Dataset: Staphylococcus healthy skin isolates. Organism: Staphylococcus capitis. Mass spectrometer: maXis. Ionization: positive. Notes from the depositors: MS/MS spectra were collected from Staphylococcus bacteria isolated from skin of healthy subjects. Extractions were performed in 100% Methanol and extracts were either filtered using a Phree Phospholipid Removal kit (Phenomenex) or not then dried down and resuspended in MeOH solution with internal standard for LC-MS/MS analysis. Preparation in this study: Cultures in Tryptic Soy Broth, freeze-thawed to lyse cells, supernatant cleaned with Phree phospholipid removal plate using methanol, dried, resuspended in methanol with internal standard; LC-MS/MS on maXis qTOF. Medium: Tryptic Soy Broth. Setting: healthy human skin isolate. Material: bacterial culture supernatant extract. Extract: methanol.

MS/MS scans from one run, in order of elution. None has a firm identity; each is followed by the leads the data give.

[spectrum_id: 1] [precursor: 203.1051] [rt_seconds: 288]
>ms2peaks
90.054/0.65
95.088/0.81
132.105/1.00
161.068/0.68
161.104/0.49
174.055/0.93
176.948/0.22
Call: Ion formula probably C11H16NaO2+. Another ion of the same compound would help confirm this.

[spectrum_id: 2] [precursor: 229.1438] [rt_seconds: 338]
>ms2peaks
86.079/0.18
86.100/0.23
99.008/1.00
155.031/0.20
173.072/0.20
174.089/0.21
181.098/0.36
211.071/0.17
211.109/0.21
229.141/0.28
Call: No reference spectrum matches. No formula scored well. By mass alone: 99.008 C4H3O3+.

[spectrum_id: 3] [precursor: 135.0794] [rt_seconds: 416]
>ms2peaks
91.059/0.11
95.051/0.23 [C6H7O+]
96.045/0.08
107.049/0.05 [C7H7O+]
107.085/0.06 [C8H11+]
108.042/0.09
135.080/1.00 [C9H11O+ precursor]
Call: Ion formula probably C9H11O+.
Structure candidates, most likely first: 3-methyl-2-prop-2-ynylcyclopent-3-en-1-one, C#CCC1C(=O)CC=C1C as [M+H]+: 0.12 | 2-[(Z)-prop-1-enyl]hexa-2,4,5-trienal, C=C=CC=C(C=O)C=CC as [M+H]+: 0.04 | 7,8-dihydro-6H-isochromene, C1=CC2=CCCCC2=CO1 as [M+H]+: 0.04 | 1-phenoxypropan-2-ol, CC(O)COc1ccccc1 as [M+H-H2O]+: 0.04 | something else: 0.76
